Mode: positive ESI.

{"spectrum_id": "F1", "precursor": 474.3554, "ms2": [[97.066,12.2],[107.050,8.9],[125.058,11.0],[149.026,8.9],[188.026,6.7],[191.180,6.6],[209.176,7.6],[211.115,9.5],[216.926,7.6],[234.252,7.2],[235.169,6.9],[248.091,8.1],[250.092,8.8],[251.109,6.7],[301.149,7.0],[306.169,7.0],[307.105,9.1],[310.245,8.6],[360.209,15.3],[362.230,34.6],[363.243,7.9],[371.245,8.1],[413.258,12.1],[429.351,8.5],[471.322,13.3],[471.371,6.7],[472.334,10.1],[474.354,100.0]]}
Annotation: Tentative composition C29H48NO4+. A better scan would help confirm this. Elutes at 9.8 min.

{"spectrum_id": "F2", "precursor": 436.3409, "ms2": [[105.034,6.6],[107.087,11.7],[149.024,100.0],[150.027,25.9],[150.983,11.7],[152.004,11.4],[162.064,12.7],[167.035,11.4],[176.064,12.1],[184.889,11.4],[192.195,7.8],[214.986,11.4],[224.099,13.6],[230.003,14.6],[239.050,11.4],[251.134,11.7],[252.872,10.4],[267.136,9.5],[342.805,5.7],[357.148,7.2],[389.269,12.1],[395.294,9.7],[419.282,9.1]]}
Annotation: Fragments: 149.024 C8H5O3+, 105.034 C7H5O+. Tentative composition C26H46NO4+. Some main peaks are unassigned, so the spectrum may be mixed. Elutes at 9.8 min.

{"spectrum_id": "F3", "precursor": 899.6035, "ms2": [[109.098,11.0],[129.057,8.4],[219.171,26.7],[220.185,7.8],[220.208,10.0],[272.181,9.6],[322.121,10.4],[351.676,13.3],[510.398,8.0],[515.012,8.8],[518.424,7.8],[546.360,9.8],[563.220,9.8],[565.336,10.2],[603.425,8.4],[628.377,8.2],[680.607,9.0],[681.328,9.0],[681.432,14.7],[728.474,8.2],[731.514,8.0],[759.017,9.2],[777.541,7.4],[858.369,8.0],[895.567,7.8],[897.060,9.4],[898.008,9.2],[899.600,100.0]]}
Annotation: Tentative composition C56H83O9+. This ion alone may not settle the call. Elutes at 10.1 min.

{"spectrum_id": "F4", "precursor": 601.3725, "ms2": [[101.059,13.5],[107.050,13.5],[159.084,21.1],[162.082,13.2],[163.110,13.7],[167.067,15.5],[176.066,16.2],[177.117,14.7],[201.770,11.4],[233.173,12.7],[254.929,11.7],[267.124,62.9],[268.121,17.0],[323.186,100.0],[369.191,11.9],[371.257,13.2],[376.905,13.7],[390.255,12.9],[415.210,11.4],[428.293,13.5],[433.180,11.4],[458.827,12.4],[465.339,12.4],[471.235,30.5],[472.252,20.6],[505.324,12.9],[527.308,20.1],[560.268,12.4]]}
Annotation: Ion C35H53O8+, likely [M+H]+ of C35H52O8; structure open. Class: Benzene and substituted derivatives. A better scan would help confirm this. Elutes at 8.5 min.

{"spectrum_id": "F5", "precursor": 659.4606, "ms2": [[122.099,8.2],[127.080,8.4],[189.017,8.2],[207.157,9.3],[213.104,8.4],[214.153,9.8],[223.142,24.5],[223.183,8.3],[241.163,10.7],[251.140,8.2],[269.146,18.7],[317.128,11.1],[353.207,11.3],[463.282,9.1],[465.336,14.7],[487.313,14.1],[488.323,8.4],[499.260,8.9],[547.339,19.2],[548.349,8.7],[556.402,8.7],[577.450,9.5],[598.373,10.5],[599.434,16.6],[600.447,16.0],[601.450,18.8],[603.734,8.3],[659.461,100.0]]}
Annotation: Losses from the precursor: C2H4O2 to 599.434. Ion C36H64N2NaO7+, likely [M+Na]+ of C36H64N2O7; structure open. A better scan would help confirm this. Elutes at 9.8 min.

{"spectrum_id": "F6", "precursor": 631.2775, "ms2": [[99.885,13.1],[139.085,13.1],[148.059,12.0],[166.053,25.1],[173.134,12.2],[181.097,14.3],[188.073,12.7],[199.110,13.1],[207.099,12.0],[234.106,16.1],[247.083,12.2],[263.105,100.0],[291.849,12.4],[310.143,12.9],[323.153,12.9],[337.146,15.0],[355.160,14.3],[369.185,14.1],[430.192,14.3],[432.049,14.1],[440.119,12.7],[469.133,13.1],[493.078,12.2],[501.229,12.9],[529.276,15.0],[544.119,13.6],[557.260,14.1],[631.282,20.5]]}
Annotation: Tentative composition C26H43N6O10S+. A better scan would help confirm this. Elutes at 2.5 min.
Chance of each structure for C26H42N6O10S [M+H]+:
- CS(=O)CCC(NC(=O)C1CCCN1C(=O)C(CCC(=O)O)NC(=O)C(CCCCN)NC(=O)C1CCC(=O)N1)C(=O)O (in silico): 0.14
- none of these: 0.86

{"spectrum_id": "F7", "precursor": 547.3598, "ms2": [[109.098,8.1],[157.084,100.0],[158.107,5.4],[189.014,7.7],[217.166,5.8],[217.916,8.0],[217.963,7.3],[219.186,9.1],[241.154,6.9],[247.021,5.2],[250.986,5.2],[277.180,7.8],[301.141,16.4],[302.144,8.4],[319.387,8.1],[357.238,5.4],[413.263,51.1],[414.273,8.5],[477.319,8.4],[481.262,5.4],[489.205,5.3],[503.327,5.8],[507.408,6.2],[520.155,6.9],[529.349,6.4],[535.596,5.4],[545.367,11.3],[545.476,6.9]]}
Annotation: No confident formula. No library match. Elutes at 9.8 min.

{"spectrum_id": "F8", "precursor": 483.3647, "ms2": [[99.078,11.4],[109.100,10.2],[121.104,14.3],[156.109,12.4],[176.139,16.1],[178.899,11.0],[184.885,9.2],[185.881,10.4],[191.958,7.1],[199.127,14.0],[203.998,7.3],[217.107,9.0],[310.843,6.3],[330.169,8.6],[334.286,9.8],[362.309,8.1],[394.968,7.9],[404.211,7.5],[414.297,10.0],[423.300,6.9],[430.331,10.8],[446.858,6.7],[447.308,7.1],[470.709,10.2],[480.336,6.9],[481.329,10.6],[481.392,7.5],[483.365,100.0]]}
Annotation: Tentative composition C26H52NaO6+. This ion alone may not settle the call. Elutes at 9.7 min.

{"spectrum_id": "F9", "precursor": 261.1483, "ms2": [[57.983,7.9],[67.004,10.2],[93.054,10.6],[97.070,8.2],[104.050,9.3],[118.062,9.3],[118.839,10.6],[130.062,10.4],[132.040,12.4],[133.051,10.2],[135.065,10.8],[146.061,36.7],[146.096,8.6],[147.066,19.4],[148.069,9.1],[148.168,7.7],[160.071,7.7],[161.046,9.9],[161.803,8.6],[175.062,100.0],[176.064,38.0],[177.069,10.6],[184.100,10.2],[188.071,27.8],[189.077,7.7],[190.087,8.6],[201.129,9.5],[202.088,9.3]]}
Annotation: Tentative composition C16H21O3+. Some main peaks are unassigned, so the spectrum may be mixed. Elutes at 9.8 min.

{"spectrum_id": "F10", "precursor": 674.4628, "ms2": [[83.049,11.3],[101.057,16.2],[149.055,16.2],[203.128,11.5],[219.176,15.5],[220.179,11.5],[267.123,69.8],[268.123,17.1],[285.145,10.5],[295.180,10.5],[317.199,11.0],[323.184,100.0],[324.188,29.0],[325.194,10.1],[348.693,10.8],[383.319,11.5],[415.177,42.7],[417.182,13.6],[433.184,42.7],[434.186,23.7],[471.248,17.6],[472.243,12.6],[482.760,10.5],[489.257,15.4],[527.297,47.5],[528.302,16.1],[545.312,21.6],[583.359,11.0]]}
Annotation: Tentative composition C39H64NO8+. This ion alone may not settle the call. Elutes at 8.5 min.

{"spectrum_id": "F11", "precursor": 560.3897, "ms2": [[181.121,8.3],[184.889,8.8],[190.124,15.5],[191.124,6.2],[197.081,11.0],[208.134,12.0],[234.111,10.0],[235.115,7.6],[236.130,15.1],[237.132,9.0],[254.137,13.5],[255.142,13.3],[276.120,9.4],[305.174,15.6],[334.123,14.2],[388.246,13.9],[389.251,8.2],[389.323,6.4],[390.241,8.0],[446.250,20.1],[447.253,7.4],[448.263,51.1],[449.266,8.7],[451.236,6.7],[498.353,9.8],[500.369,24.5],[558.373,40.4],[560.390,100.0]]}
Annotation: Losses from the precursor: C2H4O2 to 500.369. Ion C31H55NNaO6+, likely [M+Na]+ of C31H55NO6; structure open. A better scan would help confirm this. Elutes at 9.7 min.

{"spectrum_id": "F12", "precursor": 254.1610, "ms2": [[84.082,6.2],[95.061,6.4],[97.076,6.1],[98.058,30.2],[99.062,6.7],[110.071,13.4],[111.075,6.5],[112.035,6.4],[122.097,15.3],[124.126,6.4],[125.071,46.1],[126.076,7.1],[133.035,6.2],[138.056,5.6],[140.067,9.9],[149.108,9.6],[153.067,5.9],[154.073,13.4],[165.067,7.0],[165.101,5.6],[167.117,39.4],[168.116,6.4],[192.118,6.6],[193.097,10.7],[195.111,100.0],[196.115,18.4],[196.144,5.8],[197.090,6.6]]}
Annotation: Fragments: 167.117 C9H15N2O+, 125.071 C6H9N2O+, 122.097 C8H12N+. Tentatively Verpacamide A, NC(N)=NCCCC1NC(=O)C2CCCN2C1=O or a related isomer (C11H19N5O2, [M+H]+). Class: Carboxylic acids and derivatives. Elutes at 0.3 min.
Chance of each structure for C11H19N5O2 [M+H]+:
- Verpacamide A, NC(N)=NCCCC1NC(=O)C2CCCN2C1=O: 0.64
- none of these: 0.36

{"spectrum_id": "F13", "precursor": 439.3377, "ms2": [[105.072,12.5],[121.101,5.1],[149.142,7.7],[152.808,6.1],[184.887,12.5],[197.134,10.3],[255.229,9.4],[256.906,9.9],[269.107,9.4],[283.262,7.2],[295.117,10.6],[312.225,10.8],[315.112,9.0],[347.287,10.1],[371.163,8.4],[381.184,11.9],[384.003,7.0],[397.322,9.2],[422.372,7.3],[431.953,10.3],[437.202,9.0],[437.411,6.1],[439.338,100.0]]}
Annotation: Tentative composition C24H48NaO5+. This ion alone may not settle the call. Elutes at 9.7 min.

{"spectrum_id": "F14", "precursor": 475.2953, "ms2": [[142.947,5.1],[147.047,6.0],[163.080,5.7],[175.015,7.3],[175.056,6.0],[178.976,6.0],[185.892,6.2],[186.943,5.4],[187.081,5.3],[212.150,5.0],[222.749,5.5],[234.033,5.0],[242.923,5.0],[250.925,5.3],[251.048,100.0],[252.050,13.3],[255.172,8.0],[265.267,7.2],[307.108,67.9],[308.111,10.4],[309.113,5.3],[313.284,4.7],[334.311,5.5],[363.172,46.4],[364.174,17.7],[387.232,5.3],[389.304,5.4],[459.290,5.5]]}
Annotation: Tentative composition C28H44O4P+. Elutes at 8.4 min.

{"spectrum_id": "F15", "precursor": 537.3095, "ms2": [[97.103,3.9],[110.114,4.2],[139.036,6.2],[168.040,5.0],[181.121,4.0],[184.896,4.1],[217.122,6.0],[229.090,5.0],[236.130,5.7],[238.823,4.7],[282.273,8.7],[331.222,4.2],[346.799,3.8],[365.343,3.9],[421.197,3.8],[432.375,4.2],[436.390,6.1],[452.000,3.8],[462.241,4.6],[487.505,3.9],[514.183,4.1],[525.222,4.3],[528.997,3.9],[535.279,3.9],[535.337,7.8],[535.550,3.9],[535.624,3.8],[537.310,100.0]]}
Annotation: Tentative composition C31H47NaO4P+. This ion alone may not settle the call. Elutes at 9.6 min.

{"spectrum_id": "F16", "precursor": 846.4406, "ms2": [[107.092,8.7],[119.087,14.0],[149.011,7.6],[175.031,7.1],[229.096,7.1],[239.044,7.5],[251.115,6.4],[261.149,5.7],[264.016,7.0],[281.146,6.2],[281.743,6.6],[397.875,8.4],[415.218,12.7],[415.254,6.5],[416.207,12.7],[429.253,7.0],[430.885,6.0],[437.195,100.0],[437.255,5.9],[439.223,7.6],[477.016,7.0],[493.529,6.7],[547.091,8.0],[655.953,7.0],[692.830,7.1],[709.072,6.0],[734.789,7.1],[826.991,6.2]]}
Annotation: Tentative composition C48H64NO12+. This ion alone may not settle the call. Elutes at 6.2 min.

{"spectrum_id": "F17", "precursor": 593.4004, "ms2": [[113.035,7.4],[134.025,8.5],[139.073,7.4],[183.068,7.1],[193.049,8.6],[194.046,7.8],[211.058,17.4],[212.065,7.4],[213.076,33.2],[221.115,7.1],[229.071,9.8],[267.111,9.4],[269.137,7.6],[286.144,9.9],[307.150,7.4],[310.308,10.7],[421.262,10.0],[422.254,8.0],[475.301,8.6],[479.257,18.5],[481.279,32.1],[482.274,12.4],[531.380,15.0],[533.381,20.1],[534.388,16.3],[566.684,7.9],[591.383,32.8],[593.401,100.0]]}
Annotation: [M+Na]+ of C32H58O8; best candidate, uncertain: tris(2-ethylhexyl) 2-acetyloxypropane-1,2,3-tricarboxylate, CCCCC(CC)COC(=O)CC(CC(=O)OCC(CC)CCCC)(OC(C)=O)C(=O)OCC(CC)CCCC. A better scan would help confirm this. Elutes at 10.1 min.
Chance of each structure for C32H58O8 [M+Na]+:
- tris(2-ethylhexyl) 2-acetyloxypropane-1,2,3-tricarboxylate, CCCCC(CC)COC(=O)CC(CC(=O)OCC(CC)CCCC)(OC(C)=O)C(=O)OCC(CC)CCCC: 0.57
- none of these: 0.43

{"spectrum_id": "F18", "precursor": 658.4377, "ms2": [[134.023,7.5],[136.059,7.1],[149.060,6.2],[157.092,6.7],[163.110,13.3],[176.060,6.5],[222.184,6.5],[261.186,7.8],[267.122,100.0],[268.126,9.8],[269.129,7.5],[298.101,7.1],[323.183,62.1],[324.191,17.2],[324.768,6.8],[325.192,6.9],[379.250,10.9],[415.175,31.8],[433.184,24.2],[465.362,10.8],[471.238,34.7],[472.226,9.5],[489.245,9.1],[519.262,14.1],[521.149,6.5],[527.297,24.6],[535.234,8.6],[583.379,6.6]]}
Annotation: Tentative composition C39H61O8+. What was isolated is the M+1 isotope of that ion. Elutes at 8.5 min.

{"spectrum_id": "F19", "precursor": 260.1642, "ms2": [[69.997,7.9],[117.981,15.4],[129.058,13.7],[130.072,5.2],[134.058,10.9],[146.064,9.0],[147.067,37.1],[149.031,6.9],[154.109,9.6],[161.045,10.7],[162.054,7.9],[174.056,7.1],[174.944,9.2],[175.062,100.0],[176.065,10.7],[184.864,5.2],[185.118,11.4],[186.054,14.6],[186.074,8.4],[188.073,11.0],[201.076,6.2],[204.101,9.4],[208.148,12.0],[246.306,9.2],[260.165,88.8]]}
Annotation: [M+H]+ of C16H21NO2; best candidate, uncertain: 2-heptyl-3-hydroxy-4(1H)-Quinolone, CCCCCCCc1nc2ccccc2c(O)c1O. Elutes at 9.8 min.
Chance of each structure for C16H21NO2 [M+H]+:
- 2-heptyl-3-hydroxy-4(1H)-Quinolone, CCCCCCCc1nc2ccccc2c(O)c1O: 0.57
- none of these: 0.43

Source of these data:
Study organism: Homo sapiens
Instrument: maXis
Study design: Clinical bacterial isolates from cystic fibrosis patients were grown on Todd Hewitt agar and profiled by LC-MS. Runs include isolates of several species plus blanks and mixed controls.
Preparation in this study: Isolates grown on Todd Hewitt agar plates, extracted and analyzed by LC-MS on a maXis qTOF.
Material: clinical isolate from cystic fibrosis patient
Medium: Todd Hewitt agar
Project: CF Strains Todd Hewitt Agar
Accession: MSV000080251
